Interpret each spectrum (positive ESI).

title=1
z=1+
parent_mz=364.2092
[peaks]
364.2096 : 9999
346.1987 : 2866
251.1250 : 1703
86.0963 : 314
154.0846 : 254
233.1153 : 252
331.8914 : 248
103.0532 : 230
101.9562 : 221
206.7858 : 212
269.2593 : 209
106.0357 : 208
Likely formula C18H31NO5 ([M+Na]+, ion C18H31NNaO5+). Estimated probability 0.78. Retention time: 3.3 min.
Peak formulas, by exact mass: 86.0963 C5H12N+ | 103.0532 C8H7+ | 154.0846 C6H13NNaO2+ | 233.1153 C12H18NaO3+ | 251.1250 C12H20NaO4+ | 346.1987 C18H29NNaO4+ | 364.2096 C18H31NNaO5+ (precursor)

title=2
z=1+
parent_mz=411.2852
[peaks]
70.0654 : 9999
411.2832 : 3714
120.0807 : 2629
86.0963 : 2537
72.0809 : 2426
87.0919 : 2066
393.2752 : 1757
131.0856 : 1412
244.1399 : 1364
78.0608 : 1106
Likely formula C22H38N2O5 ([M+H]+, ion C22H39N2O5+). This scan alone may not settle the call. Estimated probability 0.74. Retention time: 3.3 min.
Peak formulas, by exact mass: 70.0654 C4H8N+ | 72.0809 C4H10N+ | 86.0963 C5H12N+ | 87.0919 C4H11N2+ | 120.0807 C8H10N+ | 131.0856 C10H11+ | 393.2752 C22H37N2O4+ | 411.2832 C22H39N2O5+ (precursor)

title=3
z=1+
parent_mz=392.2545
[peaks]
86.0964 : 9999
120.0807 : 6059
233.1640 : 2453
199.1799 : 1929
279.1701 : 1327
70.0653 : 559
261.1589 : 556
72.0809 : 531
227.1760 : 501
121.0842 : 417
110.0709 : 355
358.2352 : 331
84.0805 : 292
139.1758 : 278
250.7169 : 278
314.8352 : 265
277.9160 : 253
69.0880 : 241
[M+H]+ of C21H33N3O4; a weak lead is Leu-Leu-Phe, CC(C)CC(N)C(=O)NC(CC(C)C)C(=O)NC(Cc1ccccc1)C(=O)O or something close to it. Class: Polypeptides. Estimated probability 0.52. Retention time: 3.4 min.
Peak formulas, by exact mass: 70.0653 C4H8N+ | 72.0809 C4H10N+ | 86.0964 C5H12N+ | 120.0807 C8H10N+ | 199.1799 C11H23N2O+ | 227.1760 C12H23N2O2+ | 233.1640 C14H21N2O+ | 261.1589 C15H21N2O2+ | 279.1701 C15H23N2O3+
Candidates for C21H33N3O4 [M+H]+, with the chance of each: Leu-Leu-Phe, CC(C)CC(N)C(=O)NC(CC(C)C)C(=O)NC(Cc1ccccc1)C(=O)O (21%) | Ile-Leu-Phe, CCC(C)C(N)C(=O)NC(CC(C)C)C(=O)NC(Cc1ccccc1)C(=O)O (5%) | Leu-Ile-Phe, CCC(C)C(NC(=O)C(N)CC(C)C)C(=O)NC(Cc1ccccc1)C(=O)O (5%) | Ile-Ile-Phe, CCC(C)C(N)C(=O)NC(C(=O)NC(Cc1ccccc1)C(=O)O)C(C)CC (4%) | something else (65%)

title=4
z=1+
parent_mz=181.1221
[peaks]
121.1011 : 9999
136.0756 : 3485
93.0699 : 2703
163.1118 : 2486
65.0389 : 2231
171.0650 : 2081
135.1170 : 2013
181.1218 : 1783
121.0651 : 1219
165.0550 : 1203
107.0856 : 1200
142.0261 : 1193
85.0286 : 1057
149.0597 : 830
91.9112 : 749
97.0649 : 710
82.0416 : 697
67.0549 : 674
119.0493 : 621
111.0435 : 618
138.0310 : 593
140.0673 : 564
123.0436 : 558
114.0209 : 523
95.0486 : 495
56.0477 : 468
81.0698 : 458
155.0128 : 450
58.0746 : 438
Likely formula C11H16O2 ([M+H]+, ion C11H17O2+). Estimated probability 0.90. Retention time: 3.4 min.
Peak formulas, by exact mass: 65.0389 C5H5+ | 67.0549 C5H7+ | 81.0698 C6H9+ | 85.0286 C4H5O2+ | 93.0699 C7H9+ | 95.0486 C6H7O+ | 97.0649 C6H9O+ | 107.0856 C8H11+ | 111.0435 C6H7O2+ | 119.0493 C8H7O+ | 121.0651 C8H9O+ | 121.1011 C9H13+ | 123.0436 C7H7O2+ | 135.1170 C10H15+ | 163.1118 C11H15O+ | 181.1218 C11H17O2+ (precursor)
Candidates for C11H16O2 [M+H]+, with the chance of each: Dihydroactinidiolide, CC1(C)CCCC2(C)OC(=O)C=C12 (26%) | something else (74%)

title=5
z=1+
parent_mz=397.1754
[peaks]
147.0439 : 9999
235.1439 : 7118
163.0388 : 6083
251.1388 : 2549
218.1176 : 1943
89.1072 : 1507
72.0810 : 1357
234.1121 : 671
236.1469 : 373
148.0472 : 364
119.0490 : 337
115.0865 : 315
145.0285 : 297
[M+H]+ of C22H24N2O5, probably O=C(C=Cc1ccc(O)cc1)NCCCCNC(=O)C=Cc1ccc(O)c(O)c1. Class: Cinnamic acids and derivatives. Estimated probability 0.75. Retention time: 3.4 min.
Peak formulas, by exact mass: 72.0810 C4H10N+ | 89.1072 C4H13N2+ | 147.0439 C9H7O2+ coumaroyl acylium | 163.0388 C9H7O3+ caffeoyl acylium | 218.1176 C13H16NO2+ | 234.1121 C13H16NO3+ | 235.1439 C13H19N2O2+ | 251.1388 C13H19N2O3+
Candidates for C22H24N2O5 [M+H]+, with the chance of each: O=C(C=Cc1ccc(O)cc1)NCCCCNC(=O)C=Cc1ccc(O)c(O)c1 (75%) | something else (25%)

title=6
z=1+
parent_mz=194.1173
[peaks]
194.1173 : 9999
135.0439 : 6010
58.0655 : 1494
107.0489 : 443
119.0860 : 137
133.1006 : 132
Tentatively (4-carboxyphenyl)methyl-trimethylazanium, C[N+](C)(C)Cc1ccc(C(=O)O)cc1 (C11H16NO2, [M]+). Estimated probability 0.58. Retention time: 3.4 min.
Peak formulas, by exact mass: 58.0655 C3H8N+ | 107.0489 C7H7O+ | 135.0439 C8H7O2+ | 194.1173 C11H16NO2+ (precursor)
Candidates for C11H16NO2 [M]+, with the chance of each: (4-carboxyphenyl)methyl-trimethylazanium, C[N+](C)(C)Cc1ccc(C(=O)O)cc1 (58%) | (3-carboxyphenyl)methyl-trimethylazanium, C[N+](C)(C)Cc1cccc(C(=O)O)c1 (6%) | something else (36%)

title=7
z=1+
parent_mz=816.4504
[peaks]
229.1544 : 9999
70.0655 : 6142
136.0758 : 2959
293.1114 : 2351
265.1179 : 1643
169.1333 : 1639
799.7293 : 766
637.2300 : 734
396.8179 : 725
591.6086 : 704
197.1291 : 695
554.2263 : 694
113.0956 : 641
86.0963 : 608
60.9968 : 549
Likely formula C40H61N7O11 ([M+H]+, ion C40H62N7O11+). Class: Carboxylic acids and derivatives. Estimated probability 0.88. Retention time: 3.5 min.
Peak formulas, by exact mass: 70.0655 C4H8N+ | 86.0963 C5H12N+ | 113.0956 C7H13O+ | 136.0758 C8H10NO+ | 169.1333 C9H17N2O+ | 197.1291 C10H17N2O2+ | 229.1544 C11H21N2O3+ | 265.1179 C13H17N2O4+

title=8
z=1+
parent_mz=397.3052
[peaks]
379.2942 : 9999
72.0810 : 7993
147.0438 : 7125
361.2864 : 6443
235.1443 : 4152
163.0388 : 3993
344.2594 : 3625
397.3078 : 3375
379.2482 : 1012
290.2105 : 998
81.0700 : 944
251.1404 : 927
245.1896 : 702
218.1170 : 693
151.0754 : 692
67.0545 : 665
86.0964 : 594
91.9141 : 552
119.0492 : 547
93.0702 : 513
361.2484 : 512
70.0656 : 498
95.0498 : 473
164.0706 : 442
Likely formula C22H40N2O4 ([M+H]+, ion C22H41N2O4+). Estimated probability 0.82. Retention time: 3.6 min.
Peak formulas, by exact mass: 67.0545 C5H7+ | 70.0656 C4H8N+ | 72.0810 C4H10N+ | 81.0700 C6H9+ | 86.0964 C5H12N+ | 93.0702 C7H9+ | 95.0498 C6H7O+ | 119.0492 C8H7O+ | 147.0438 C9H7O2+ | 151.0754 C9H11O2+ | 163.0388 C9H7O3+ | 164.0706 C9H10NO2+ | 218.1170 C13H16NO2+ | 344.2594 C22H34NO2+ | 379.2942 C22H39N2O3+ | 397.3078 C22H41N2O4+ (precursor)
Candidates for C22H40N2O4 [M+H]+, with the chance of each: CCCCCC(O)C=CC1C(O)CC(=O)C1CCCCC(=O)NCCCCN (in silico) (13%) | something else (87%)

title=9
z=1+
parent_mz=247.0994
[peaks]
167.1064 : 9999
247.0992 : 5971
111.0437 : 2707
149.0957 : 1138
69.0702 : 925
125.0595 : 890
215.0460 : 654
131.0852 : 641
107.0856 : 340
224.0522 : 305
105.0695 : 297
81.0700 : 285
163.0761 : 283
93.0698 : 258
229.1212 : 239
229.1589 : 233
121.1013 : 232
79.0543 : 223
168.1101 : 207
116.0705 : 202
Best ion formula, uncertain: C11H19O4S+. Estimated probability 0.62. Retention time: 3.6 min.
Peak formulas, by exact mass: 69.0702 C5H9+ | 111.0437 C6H7O2+ | 125.0595 C7H9O2+ | 131.0852 C10H11+ | 149.0957 C10H13O+ | 167.1064 C10H15O2+ | 247.0992 C11H19O4S+ (precursor)

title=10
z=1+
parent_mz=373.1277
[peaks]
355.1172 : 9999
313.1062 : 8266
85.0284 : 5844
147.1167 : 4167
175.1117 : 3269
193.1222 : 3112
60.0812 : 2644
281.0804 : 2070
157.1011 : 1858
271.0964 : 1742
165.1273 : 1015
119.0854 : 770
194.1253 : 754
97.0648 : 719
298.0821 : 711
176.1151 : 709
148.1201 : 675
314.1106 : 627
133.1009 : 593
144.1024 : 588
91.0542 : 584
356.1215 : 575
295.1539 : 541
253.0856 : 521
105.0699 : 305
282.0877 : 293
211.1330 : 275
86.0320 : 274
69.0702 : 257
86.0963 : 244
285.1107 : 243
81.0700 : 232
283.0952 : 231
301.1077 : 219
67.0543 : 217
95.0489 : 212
Likely formula C20H20O7 ([M+H]+, ion C20H21O7+). Estimated probability 0.90. Retention time: 3.6 min.
Peak formulas, by exact mass: 85.0284 C4H5O2+ | 91.0542 C7H7+ | 97.0648 C6H9O+ | 119.0854 C9H11+ | 133.1009 C10H13+ | 147.1167 C11H15+ | 157.1011 C12H13+ | 175.1117 C12H15O+ | 193.1222 C12H17O2+ | 253.0856 C16H13O3+ | 271.0964 C16H15O4+ | 281.0804 C17H13O4+ | 313.1062 C18H17O5+ | 355.1172 C20H19O6+

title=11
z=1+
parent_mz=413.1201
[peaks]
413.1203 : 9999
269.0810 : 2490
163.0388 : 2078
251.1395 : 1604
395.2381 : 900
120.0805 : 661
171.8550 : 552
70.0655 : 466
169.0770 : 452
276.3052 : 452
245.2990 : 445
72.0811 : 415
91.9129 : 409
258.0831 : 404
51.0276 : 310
Fragments with one fitting formula: 120.0805 C8H10N+, 72.0811 C4H10N+, 70.0655 C4H8N+. Retention time: 3.6 min.

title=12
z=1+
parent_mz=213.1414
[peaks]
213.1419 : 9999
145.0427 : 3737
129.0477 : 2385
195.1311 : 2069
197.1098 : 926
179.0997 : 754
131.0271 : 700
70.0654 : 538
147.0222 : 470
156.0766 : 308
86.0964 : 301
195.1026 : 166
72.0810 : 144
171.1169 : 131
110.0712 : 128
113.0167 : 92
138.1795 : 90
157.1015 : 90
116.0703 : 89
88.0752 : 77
Losses from the precursor: H2O to 195.1311. Fragments with one fitting formula: 86.0964 C5H12N+, 70.0654 C4H8N+. Retention time: 3.6 min.

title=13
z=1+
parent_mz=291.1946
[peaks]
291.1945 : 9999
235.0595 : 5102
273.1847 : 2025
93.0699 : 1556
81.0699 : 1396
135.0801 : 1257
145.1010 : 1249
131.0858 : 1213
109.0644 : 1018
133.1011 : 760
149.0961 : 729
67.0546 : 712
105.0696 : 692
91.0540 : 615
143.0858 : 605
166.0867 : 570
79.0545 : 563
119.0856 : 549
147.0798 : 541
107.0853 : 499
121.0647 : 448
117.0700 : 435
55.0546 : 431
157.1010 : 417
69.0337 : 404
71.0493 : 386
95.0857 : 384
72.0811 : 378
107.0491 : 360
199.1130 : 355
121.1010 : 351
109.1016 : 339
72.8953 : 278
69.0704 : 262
Composition C18H27O3+; not identified further. Estimated probability 1.00. Retention time: 3.6 min.
Peak formulas, by exact mass: 55.0546 C4H7+ | 67.0546 C5H7+ | 69.0337 C4H5O+ | 69.0704 C5H9+ | 71.0493 C4H7O+ | 79.0545 C6H7+ | 81.0699 C6H9+ | 91.0540 C7H7+ | 93.0699 C7H9+ | 95.0857 C7H11+ | 105.0696 C8H9+ | 107.0491 C7H7O+ | 107.0853 C8H11+ | 109.0644 C7H9O+ | 109.1016 C8H13+ | 117.0700 C9H9+ | 119.0856 C9H11+ | 121.0647 C8H9O+ | 121.1010 C9H13+ | 131.0858 C10H11+ | 133.1011 C10H13+ | 135.0801 C9H11O+ | 143.0858 C11H11+ | 145.1010 C11H13+ | 147.0798 C10H11O+ | 149.0961 C10H13O+ | 157.1010 C12H13+ | 273.1847 C18H25O2+ | 291.1945 C18H27O3+ (precursor)

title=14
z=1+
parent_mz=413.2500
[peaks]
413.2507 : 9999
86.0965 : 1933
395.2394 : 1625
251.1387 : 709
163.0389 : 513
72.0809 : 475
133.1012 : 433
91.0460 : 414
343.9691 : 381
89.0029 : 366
Losses from the precursor: H2O to 395.2394. Fragments with one fitting formula: 133.1012 C10H13+, 86.0965 C5H12N+, 72.0809 C4H10N+. Retention time: 3.6 min.

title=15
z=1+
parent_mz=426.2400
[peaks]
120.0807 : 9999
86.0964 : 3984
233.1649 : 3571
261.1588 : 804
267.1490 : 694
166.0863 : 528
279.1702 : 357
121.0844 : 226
[M+H]+ of C24H31N3O4; a weak lead is Leu-Phe-Phe, CC(C)CC(N)C(=O)NC(Cc1ccccc1)C(=O)NC(Cc1ccccc1)C(=O)O or something close to it. Class: Polypeptides. Estimated probability 0.53. Retention time: 3.6 min.
Peak formulas, by exact mass: 86.0964 C5H12N+ | 120.0807 C8H10N+ | 166.0863 C9H12NO2+ | 233.1649 C14H21N2O+ | 261.1588 C15H21N2O2+ | 267.1490 C17H19N2O+
Candidates for C24H31N3O4 [M+H]+, with the chance of each: Phe-Leu-Phe, CC(C)CC(NC(=O)C(N)Cc1ccccc1)C(=O)NC(Cc1ccccc1)C(=O)O (25%) | Leu-Phe-Phe, CC(C)CC(N)C(=O)NC(Cc1ccccc1)C(=O)NC(Cc1ccccc1)C(=O)O (14%) | Phe-Phe-Leu, CC(C)CC(NC(=O)C(Cc1ccccc1)NC(=O)C(N)Cc1ccccc1)C(=O)O (4%) | Phe-Ile-Phe, CCC(C)C(NC(=O)C(N)Cc1ccccc1)C(=O)NC(Cc1ccccc1)C(=O)O (3%) | something else (54%)

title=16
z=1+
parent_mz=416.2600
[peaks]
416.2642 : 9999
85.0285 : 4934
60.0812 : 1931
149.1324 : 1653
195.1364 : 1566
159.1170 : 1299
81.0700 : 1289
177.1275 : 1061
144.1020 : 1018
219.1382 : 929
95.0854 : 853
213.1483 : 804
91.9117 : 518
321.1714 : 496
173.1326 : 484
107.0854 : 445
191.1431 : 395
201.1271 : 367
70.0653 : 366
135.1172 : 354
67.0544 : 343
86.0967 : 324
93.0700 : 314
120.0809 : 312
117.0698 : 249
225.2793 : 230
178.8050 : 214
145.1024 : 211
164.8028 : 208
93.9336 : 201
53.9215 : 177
Fragments with one fitting formula: 173.1326 C13H17+, 159.1170 C12H15+, 149.1324 C11H17+, 144.1020 C7H14NO2+, 135.1172 C10H15+, 120.0809 C8H10N+, 117.0698 C9H9+, 107.0854 C8H11+, 95.0854 C7H11+, 93.0700 C7H9+, 86.0967 C5H12N+, 85.0285 C4H5O2+, 81.0700 C6H9+, 70.0653 C4H8N+, 67.0544 C5H7+, 60.0812 C3H10N+. Retention time: 3.6 min.

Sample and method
Organism or sample type: Mus musculus
Acquired on: Q Exactive
Preparation in this study: Fecal pellets extracted in 50% methanol with bead homogenization, dried and resuspended in 50% methanol with sulfadimethoxine. Injected 5 uL on a C18 Kinetex column, water/acetonitrile with formic acid, Q Exactive positive mode DDA.
Treatment: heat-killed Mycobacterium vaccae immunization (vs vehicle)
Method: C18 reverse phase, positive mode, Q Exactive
Time: day -1
Social defeat: SHC
Latitude and longitude as deposited: 40.10 N, 107.25 W
Strain: C57BL/6N
Material: feces
Setting: normal light:dark cycle
Study: ONR Primary - Stool
Repository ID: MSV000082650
